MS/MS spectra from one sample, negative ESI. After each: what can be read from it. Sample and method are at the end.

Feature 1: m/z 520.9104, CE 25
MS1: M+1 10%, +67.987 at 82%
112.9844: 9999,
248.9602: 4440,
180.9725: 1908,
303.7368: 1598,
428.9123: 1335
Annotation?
Reads as inorganic or metal-containing ion. (p = 0.80). Retention time: 353 s.

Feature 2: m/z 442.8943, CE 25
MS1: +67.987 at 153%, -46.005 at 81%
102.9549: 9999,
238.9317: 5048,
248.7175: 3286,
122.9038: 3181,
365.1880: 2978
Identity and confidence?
Reads as inorganic or metal-containing ion. (p = 0.65). Retention time: 355 s.

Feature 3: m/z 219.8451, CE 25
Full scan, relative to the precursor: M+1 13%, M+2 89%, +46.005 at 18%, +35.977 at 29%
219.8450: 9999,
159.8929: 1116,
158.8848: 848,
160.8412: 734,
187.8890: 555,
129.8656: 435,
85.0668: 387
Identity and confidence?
Reads as inorganic or metal-containing ion. (p = 0.80). Retention time: 353 s.

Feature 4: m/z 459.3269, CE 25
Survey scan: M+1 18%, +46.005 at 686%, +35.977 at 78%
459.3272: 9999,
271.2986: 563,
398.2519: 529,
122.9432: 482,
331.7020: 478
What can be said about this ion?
Tentative composition C32H43O2-. Another ion of the same compound would help confirm this. Retention time: 354 s.

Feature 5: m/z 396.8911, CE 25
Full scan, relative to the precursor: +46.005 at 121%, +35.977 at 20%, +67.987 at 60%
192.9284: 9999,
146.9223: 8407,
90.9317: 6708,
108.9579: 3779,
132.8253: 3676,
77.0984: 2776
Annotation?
Reads as inorganic or metal-containing ion. This scan alone may not settle the call. (p = 0.78). Retention time: 352 s.

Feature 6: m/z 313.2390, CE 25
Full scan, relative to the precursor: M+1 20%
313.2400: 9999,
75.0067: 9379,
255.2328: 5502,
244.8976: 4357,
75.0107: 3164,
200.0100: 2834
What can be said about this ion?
Tentative composition C18H33O4-. Much of the strong signal is not assigned to this ion. Retention time: 351 s.

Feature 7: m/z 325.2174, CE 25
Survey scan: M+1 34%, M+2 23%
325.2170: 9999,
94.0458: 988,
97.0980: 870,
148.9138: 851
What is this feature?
Tentative composition C22H29O2-. This scan alone may not settle the call. Retention time: 355 s.

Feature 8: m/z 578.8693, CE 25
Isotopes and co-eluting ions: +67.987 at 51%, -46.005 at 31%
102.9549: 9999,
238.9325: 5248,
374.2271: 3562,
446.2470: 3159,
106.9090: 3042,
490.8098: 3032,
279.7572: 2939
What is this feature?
Reads as inorganic or metal-containing ion. (p = 0.65). Retention time: 354 s.

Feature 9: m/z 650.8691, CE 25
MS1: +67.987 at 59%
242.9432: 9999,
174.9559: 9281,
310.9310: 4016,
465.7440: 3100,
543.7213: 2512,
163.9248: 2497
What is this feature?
Reads as inorganic or metal-containing ion. This scan alone may not settle the call. (p = 0.78). Retention time: 355 s.

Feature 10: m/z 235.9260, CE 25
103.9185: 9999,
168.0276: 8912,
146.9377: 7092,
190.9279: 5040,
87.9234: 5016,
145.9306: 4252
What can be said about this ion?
Reads as inorganic or metal-containing ion. (p = 0.80). Retention time: 356 s.

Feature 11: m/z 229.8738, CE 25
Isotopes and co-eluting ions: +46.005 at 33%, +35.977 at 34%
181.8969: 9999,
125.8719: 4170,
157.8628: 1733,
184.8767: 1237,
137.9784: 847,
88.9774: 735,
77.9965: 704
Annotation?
Reads as inorganic or metal-containing ion. (p = 0.80). Retention time: 352 s.

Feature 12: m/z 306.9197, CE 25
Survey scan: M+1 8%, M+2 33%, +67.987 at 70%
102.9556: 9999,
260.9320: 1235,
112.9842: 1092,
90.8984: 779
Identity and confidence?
Reads as inorganic or metal-containing ion. (p = 0.80). Retention time: 354 s.

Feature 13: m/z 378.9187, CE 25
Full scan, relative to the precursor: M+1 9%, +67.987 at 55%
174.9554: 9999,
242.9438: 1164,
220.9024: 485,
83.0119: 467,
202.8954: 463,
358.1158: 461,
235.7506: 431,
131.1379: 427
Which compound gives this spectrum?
Reads as inorganic or metal-containing ion. (p = 0.65). Retention time: 353 s.

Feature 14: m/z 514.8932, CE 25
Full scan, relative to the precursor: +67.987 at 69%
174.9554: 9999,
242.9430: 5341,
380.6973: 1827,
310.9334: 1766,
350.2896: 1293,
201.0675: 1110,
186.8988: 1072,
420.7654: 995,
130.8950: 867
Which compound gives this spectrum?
Reads as inorganic or metal-containing ion. (p = 0.80). Retention time: 353 s.

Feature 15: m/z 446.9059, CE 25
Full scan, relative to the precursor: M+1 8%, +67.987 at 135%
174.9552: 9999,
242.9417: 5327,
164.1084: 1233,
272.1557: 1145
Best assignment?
Reads as inorganic or metal-containing ion. (p = 0.65). Retention time: 353 s.

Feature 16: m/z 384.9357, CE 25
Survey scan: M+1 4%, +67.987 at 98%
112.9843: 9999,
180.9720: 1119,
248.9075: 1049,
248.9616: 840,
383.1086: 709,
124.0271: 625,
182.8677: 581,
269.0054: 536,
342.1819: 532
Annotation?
Reads as salt cluster ion (C6O6F9Na2-). (p = 0.96). Retention time: 356 s.

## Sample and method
Acquired on: Thermo Q Exactive Orbitrap
Method: negative ion mode
Run type: pooled QC
This injection: sample source: Renal cancer cells (RCC4) Factor Value[Ion; material: Renal cancer cells (RCC4)
Project: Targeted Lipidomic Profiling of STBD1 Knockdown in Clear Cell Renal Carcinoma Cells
